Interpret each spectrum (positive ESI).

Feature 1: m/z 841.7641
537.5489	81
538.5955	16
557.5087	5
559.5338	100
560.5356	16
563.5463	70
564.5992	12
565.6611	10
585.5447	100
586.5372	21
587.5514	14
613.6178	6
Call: Best ion formula, uncertain: C53H102NaO5+. This ion alone may not settle the call. Retention 1741 s.

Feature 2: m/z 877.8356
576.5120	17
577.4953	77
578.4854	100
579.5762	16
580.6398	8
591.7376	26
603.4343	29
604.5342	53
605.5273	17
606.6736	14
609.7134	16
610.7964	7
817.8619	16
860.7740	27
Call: Best ion formula, uncertain: C55H109N2O5+. A better scan would help confirm this. Retention 1742 s.

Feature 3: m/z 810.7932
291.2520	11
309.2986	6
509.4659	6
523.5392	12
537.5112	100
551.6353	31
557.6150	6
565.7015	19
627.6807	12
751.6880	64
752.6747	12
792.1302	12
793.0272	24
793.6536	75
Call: Best ion formula, uncertain: C51H104NO5+. Retention 1742 s.

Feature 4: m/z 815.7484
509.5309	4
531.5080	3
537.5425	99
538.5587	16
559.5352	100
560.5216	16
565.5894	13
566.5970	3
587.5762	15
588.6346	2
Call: Best ion formula, uncertain: C51H100NaO5+. This ion alone may not settle the call. Retention 1743 s.

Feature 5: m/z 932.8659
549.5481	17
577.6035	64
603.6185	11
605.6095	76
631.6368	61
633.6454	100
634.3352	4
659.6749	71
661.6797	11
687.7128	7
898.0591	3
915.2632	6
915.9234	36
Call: Best ion formula, uncertain: C59H114NO6+. A better scan would help confirm this. Retention 1744 s.

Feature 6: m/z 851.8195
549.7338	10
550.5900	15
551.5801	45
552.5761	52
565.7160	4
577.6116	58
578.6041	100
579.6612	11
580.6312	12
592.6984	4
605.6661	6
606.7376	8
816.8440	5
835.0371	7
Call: Best ion formula, uncertain: C53H107N2O5+. Retention 1744 s.

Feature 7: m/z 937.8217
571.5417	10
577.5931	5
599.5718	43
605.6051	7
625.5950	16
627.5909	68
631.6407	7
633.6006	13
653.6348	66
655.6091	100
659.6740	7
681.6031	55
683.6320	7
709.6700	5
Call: Composition C59H110NaO6+; not identified further. A better scan would help confirm this. Retention 1746 s.

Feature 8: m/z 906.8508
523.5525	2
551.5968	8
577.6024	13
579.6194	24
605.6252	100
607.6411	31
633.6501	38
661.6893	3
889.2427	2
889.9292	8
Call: Ion C57H112NO6+, likely [M+NH4]+ of C57H108O6; structure open. Retention 1746 s.
Peak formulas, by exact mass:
  m/z 605.6252 C41H81O2+
  m/z 607.6411 C41H83O2+

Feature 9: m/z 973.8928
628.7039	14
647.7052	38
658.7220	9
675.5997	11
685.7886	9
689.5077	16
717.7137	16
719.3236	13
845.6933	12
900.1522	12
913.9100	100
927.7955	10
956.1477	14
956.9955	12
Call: Best ion formula, uncertain: C61H117N2O6+. This ion alone may not settle the call. Retention 1747 s.

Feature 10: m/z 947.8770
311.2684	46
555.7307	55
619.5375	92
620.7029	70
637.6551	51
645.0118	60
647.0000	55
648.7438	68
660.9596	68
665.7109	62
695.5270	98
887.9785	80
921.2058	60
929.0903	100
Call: Best ion formula, uncertain: C59H115N2O6+. This ion alone may not settle the call. Retention 1748 s.

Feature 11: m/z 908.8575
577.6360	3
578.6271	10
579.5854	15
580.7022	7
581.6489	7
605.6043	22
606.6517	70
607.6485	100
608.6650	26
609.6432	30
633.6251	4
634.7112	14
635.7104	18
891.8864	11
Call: Composition C57H112NO6+; not identified further. What was isolated is the M+2 isotope of that ion. Retention 1750 s.

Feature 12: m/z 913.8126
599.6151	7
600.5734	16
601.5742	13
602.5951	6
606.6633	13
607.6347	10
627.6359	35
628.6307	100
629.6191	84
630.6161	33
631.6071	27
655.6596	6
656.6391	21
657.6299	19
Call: Best ion formula, uncertain: C57H108NaO6+. What was isolated is the M+2 isotope of that ion. Retention 1751 s.

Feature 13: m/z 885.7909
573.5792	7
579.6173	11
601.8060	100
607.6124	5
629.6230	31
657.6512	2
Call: Composition C55H106NaO6+; not identified further. A better scan would help confirm this. Some main peaks are unassigned, so the spectrum may be mixed. Retention 1752 s.

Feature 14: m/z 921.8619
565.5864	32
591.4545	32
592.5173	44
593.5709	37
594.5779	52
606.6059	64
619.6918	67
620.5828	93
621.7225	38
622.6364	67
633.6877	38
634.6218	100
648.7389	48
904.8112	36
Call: Best ion formula, uncertain: C57H113N2O6+. This ion alone may not settle the call. Retention 1754 s.

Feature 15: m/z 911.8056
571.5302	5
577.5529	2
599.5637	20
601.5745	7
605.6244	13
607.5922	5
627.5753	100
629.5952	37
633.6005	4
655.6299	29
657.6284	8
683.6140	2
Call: Ion C57H108NaO6+, likely [M+Na]+ of C57H108O6; structure open. Class: Glycerolipids. A better scan would help confirm this. Retention 1757 s.
Peak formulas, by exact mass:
  m/z 571.5302 C35H71O5+
  m/z 599.5637 C37H75O5+
  m/z 605.6244 C41H81O2+
  m/z 627.5753 C42H75O3+

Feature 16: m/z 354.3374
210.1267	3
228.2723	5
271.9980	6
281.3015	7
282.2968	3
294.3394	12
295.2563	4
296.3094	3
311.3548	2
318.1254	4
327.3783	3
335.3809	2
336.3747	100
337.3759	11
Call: Best ion formula, uncertain: C22H44NO2+. Some main peaks are unassigned, so the spectrum may be mixed. Retention 1758 s.

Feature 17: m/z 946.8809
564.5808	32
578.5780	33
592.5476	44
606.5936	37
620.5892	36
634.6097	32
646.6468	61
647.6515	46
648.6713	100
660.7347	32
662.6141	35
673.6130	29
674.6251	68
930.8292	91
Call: Best ion formula, uncertain: C60H116NO6+. Retention 1759 s.

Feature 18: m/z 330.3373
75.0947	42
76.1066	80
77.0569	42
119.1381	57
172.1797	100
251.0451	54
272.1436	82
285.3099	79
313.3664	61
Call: Best ion formula, uncertain: C20H44NO2+. Some main peaks are unassigned, so the spectrum may be mixed. Retention 1760 s.

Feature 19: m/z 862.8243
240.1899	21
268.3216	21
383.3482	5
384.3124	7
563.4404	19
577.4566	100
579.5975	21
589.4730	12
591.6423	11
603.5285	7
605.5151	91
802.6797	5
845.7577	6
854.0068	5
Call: Best ion formula, uncertain: C55H108NO5+. Some main peaks are unassigned, so the spectrum may be mixed. Retention 1762 s.

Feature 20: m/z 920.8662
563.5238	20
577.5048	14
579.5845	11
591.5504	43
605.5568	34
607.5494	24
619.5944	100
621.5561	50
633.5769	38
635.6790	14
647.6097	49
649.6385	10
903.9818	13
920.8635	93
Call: Composition C58H114NO6+; not identified further. Retention 1763 s.

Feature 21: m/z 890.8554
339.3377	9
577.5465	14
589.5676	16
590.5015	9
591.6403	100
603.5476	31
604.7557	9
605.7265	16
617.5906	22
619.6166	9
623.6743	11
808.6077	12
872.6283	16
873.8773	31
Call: Best ion formula, uncertain: C57H112NO5+. Retention 1765 s.

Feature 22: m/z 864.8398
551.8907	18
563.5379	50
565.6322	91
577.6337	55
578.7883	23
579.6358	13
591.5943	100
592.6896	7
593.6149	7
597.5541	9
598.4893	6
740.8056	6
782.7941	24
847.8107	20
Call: Best ion formula, uncertain: C55H110NO5+. Retention 1767 s.

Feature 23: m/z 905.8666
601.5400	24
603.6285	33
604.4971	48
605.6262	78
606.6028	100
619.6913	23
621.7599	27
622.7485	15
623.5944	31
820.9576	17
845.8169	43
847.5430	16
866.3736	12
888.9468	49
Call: Best ion formula, uncertain: C57H113N2O5+. This ion alone may not settle the call. Retention 1768 s.

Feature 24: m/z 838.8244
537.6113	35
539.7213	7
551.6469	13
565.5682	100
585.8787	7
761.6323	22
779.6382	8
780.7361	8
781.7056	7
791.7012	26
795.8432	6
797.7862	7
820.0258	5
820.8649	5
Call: Best ion formula, uncertain: C53H108NO5+. A better scan would help confirm this. Retention 1770 s.

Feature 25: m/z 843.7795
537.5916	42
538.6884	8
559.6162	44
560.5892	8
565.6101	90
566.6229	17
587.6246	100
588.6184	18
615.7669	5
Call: Best ion formula, uncertain: C53H104NaO5+. This ion alone may not settle the call. Retention 1771 s.

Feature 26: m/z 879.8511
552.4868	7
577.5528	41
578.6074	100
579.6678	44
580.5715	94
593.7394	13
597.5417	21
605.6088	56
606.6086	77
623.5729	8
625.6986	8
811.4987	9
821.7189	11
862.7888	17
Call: Best ion formula, uncertain: C55H111N2O5+. This ion alone may not settle the call. Retention 1772 s.

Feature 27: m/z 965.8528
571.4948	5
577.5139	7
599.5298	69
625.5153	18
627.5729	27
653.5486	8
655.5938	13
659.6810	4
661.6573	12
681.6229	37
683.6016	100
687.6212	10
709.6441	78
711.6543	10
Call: Best ion formula, uncertain: C61H114NaO6+. A better scan would help confirm this. Retention 1773 s.

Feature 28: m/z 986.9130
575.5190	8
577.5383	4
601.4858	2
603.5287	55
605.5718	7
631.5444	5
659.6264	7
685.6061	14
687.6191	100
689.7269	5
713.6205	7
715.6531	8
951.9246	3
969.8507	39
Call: Composition C63H120NO6+; not identified further. Retention 1774 s.

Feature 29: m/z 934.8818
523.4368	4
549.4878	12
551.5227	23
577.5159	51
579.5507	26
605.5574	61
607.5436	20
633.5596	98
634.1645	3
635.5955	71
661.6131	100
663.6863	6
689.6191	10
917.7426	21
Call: Ion C59H116NO6+, likely [M+NH4]+ of C59H112O6; structure open. Retention 1774 s.

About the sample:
Organism or sample type: Homo sapiens
Acquired on: LTQ Orbitrap Velos
Strain: HEK293T
Material: cells
Time: 48 h
Treatment: viral protein NSP5 plasmid
Data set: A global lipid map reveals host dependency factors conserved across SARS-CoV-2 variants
